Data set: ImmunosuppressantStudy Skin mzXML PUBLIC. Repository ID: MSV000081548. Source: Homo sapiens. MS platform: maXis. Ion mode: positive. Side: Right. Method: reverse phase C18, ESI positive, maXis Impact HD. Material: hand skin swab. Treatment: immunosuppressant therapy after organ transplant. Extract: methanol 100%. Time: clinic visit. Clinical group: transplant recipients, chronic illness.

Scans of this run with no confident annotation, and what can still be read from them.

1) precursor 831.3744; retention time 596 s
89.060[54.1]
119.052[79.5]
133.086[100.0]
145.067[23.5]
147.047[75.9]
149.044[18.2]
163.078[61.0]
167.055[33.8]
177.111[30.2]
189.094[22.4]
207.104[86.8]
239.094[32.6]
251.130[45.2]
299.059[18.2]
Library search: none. Formula: undetermined. Small ions: 89.060 C4H9O2+. Often a marker: 89.060 (polyethylene glycol unit); isomers are possible.

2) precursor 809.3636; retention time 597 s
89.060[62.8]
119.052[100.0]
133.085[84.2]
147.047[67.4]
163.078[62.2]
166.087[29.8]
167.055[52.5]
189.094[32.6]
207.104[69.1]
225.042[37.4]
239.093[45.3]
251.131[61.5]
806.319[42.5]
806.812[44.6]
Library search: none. Formula: undetermined. Small ions: 166.087 C9H12NO2+, 89.060 C4H9O2+. Often a marker: 89.060 (polyethylene glycol unit); isomers are possible.

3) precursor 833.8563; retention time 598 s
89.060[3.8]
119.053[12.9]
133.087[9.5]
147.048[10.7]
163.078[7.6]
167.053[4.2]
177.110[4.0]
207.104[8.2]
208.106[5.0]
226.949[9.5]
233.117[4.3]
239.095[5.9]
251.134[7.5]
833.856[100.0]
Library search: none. Formula: undetermined. Small ions: 89.060 C4H9O2+. Often a marker: 89.060 (polyethylene glycol unit); isomers are possible.
